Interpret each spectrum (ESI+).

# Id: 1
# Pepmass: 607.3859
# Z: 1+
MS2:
95.0848[83] "C7H11+",
97.1004[34],
109.1003[47] "C8H13+",
111.1158[20],
121.1002[33],
123.1156[25],
135.1156[23],
327.0757[28],
383.1370[246] "C22H24O4P+",
439.1994[877] "C26H32O4P+",
495.2613[1000] "C30H40O4P+",
551.3238[146] "C34H48O4P+"
Ion C38H56O4P+, likely [M+H]+ of C38H55O4P; structure open. Class: Organic phosphoric acids and derivatives. Observed at 2344 s.
Ranked candidates for C38H55O4P [M+H]+: CC(C)(C)c1ccc(OP(=O)(Oc2ccc(C(C)(C)C)cc2C(C)(C)C)Oc2ccc(C(C)(C)C)cc2C(C)(C)C)cc1 (in silico): 0.16 | (2-tert-butylphenyl) bis(2,4-ditert-butylphenyl) phosphate, CC(C)(C)c1ccc(OP(=O)(Oc2ccccc2C(C)(C)C)Oc2ccc(C(C)(C)C)cc2C(C)(C)C)c(C(C)(C)C)c1: 0.04 | other: 0.80

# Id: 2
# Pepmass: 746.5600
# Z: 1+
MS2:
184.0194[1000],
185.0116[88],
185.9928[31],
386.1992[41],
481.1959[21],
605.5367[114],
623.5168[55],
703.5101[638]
Candidate ion formulas, none certain: C41H81NO8P+, score 0.22. Observed at 2613 s.

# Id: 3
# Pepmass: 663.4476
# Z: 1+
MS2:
439.2002[175] "C26H32O4P+",
495.2620[1000] "C30H40O4P+",
551.3249[451] "C34H48O4P+",
607.3865[87] "C38H56O4P+"
[M+H]+ of C42H63O4P; probably Tris(2,4-di-tert-butylphenyl)phosphate, CC(C)(C)c1ccc(OP(=O)(Oc2ccc(C(C)(C)C)cc2C(C)(C)C)Oc2ccc(C(C)(C)C)cc2C(C)(C)C)c(C(C)(C)C)c1 or a near isomer. Observed at 2881 s.
Ranked candidates for C42H63O4P [M+H]+: Tris(2,4-di-tert-butylphenyl)phosphate, CC(C)(C)c1ccc(OP(=O)(Oc2ccc(C(C)(C)C)cc2C(C)(C)C)Oc2ccc(C(C)(C)C)cc2C(C)(C)C)c(C(C)(C)C)c1: 0.40 | tris(3,5-ditert-butylphenyl) phosphate, CC(C)(C)c1cc(OP(=O)(Oc2cc(C(C)(C)C)cc(C(C)(C)C)c2)Oc2cc(C(C)(C)C)cc(C(C)(C)C)c2)cc(C(C)(C)C)c1: 0.04 | other: 0.56

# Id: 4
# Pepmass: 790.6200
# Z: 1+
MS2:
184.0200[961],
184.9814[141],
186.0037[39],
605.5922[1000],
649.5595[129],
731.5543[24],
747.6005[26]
The ion is C44H89NO8P+. Observed at 3313 s.

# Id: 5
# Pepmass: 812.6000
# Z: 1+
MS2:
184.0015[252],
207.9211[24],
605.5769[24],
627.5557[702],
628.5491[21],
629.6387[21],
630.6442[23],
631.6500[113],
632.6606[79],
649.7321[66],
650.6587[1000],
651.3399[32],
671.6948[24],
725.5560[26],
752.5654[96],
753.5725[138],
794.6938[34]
Ion formula probably C46H85NO8P+. What was isolated is the M+2 isotope of that ion. Observed at 3336 s.

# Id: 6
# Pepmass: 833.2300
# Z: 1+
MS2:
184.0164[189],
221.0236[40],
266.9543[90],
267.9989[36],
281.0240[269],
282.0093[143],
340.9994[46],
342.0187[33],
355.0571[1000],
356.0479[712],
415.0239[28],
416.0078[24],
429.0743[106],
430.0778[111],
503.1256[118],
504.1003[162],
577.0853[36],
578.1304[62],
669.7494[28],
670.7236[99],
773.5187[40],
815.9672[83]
Reads as siloxane background ion. This scan alone may not settle the call. Observed at 3486 s.

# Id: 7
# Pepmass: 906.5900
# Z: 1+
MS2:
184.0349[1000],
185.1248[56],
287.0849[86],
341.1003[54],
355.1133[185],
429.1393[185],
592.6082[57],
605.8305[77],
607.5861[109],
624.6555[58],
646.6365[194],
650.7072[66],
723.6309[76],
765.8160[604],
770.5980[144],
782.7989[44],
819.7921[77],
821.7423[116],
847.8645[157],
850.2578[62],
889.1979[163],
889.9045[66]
Ion formula probably C47H87NO13P+. What was isolated is the M+2 isotope of that ion. Observed at 3635 s.

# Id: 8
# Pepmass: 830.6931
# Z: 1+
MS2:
184.0296[1000],
185.1352[33],
547.6299[26],
548.6024[41],
573.6263[26],
575.4606[30],
576.6885[43],
631.5945[36],
645.7268[39],
647.7365[39],
668.7842[124],
689.6738[800] "C46H89O3+",
705.5201[51],
771.5671[146],
772.6287[91],
811.9367[21],
812.7944[63],
813.7372[38]
Ion formula probably C48H97NO7P+. Observed at 3952 s.

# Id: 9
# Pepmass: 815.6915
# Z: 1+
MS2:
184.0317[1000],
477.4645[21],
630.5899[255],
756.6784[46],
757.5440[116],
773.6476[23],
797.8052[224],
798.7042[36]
Ion formula probably C47H96N2O6P+. Observed at 4056 s.

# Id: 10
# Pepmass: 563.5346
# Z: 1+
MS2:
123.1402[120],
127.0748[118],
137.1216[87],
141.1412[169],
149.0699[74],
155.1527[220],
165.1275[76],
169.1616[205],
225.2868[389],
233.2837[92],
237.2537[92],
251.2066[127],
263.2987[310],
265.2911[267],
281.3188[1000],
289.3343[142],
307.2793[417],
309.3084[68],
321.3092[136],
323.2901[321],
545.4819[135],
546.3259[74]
Ion formula probably C37H71O3+. Some main peaks are unassigned, so the spectrum may be mixed. Observed at 4144 s.

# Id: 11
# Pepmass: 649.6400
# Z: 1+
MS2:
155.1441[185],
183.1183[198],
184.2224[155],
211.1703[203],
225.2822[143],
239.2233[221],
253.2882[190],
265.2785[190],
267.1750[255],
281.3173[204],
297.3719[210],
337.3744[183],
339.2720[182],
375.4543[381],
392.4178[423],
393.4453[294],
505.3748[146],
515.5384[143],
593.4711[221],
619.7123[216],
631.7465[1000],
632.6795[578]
No confident match or formula. Observed at 4505 s.

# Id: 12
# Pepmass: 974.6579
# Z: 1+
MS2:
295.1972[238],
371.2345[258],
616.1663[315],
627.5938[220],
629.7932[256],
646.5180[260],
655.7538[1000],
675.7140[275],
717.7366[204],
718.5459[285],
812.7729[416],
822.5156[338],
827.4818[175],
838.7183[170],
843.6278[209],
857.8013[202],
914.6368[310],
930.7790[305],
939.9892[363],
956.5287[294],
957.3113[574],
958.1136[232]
Mass differences fit C2H4O2 to 914.6368. Observed at 4822 s.

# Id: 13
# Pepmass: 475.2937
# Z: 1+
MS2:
100.9881[36],
118.9985[42],
127.8380[37],
151.0845[33],
152.9938[35],
160.0769[33],
172.0369[42],
237.0712[38],
247.3049[31],
251.0434[122],
307.1069[493] "C16H20O4P+",
357.7237[37],
363.1687[1000] "C20H28O4P+",
376.7912[36],
389.4463[41],
390.4332[38],
419.2302[621] "C24H36O4P+",
441.6724[38]
Ion formula probably C28H44O4P+. The call may need more than this one scan. Observed at 4934 s.
Ranked candidates for C28H43O4P [M+H]+: bis(2,4-ditert-butylphenyl) hydrogen phosphate, CC(C)(C)c1ccc(OP(=O)(O)Oc2ccc(C(C)(C)C)cc2C(C)(C)C)c(C(C)(C)C)c1: 0.19 | bis(3,5-ditert-butyl-4-hydroxyphenyl)phosphinic acid, CC(C)(C)c1cc(P(=O)(O)c2cc(C(C)(C)C)c(O)c(C(C)(C)C)c2)cc(C(C)(C)C)c1O: 0.03 | CC(C)(C)c1cc(-c2cc(C(C)(C)C)cc(C(C)(C)C)c2OP(O)O)c(O)c(C(C)(C)C)c1: 0.03 | bis(3,5-ditert-butylphenyl) hydrogen phosphate, CC(C)(C)c1cc(OP(=O)(O)Oc2cc(C(C)(C)C)cc(C(C)(C)C)c2)cc(C(C)(C)C)c1: 0.03 | other: 0.72

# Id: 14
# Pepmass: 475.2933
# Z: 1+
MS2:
111.8677[47],
123.8418[46],
138.1504[53],
155.0096[50],
189.8961[66],
224.0971[51],
254.0194[60],
293.9660[53],
296.8788[52],
307.1065[473] "C16H20O4P+",
363.1685[1000] "C20H28O4P+",
377.0535[66],
419.2302[684] "C24H36O4P+",
432.5201[55]
Ion formula probably C28H44O4P+. The call may need more than this one scan. Observed at 5064 s.
Ranked candidates for C28H43O4P [M+H]+: bis(2,4-ditert-butylphenyl) hydrogen phosphate, CC(C)(C)c1ccc(OP(=O)(O)Oc2ccc(C(C)(C)C)cc2C(C)(C)C)c(C(C)(C)C)c1: 0.22 | bis(3,5-ditert-butyl-4-hydroxyphenyl)phosphinic acid, CC(C)(C)c1cc(P(=O)(O)c2cc(C(C)(C)C)c(O)c(C(C)(C)C)c2)cc(C(C)(C)C)c1O: 0.04 | CC(C)(C)c1cc(-c2cc(C(C)(C)C)cc(C(C)(C)C)c2OP(O)O)c(O)c(C(C)(C)C)c1: 0.03 | bis(3,5-ditert-butylphenyl) hydrogen phosphate, CC(C)(C)c1cc(OP(=O)(O)Oc2cc(C(C)(C)C)cc(C(C)(C)C)c2)cc(C(C)(C)C)c1: 0.03 | other: 0.68

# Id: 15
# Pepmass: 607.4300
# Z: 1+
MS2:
137.0925[40],
247.2862[63],
265.2117[208],
266.3066[156],
267.2732[167],
268.2882[82],
293.3533[42],
321.3271[62],
322.3812[68],
326.3914[30],
340.3335[25],
342.6670[36],
495.3808[118] "C33H51O3+",
532.5630[47],
533.6254[40],
551.3688[1000] "C35H51O5+",
565.2374[28],
589.4257[50],
590.5441[85],
591.3396[24],
598.6436[59],
599.8035[27]
Ion formula probably C39H59O5+. Observed at 5171 s.

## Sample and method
Source: Homo sapiens
MS platform: LTQ Orbitrap Velos
Study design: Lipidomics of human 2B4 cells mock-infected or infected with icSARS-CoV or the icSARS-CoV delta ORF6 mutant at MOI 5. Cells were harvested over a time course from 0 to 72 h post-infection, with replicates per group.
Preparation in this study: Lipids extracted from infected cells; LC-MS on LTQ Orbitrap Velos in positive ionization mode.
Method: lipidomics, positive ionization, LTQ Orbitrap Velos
Dose: MOI 5
Time: 24 h post-infection
Treatment: icSARS-CoV infection
Material: cells
Strain: 2B4
Project: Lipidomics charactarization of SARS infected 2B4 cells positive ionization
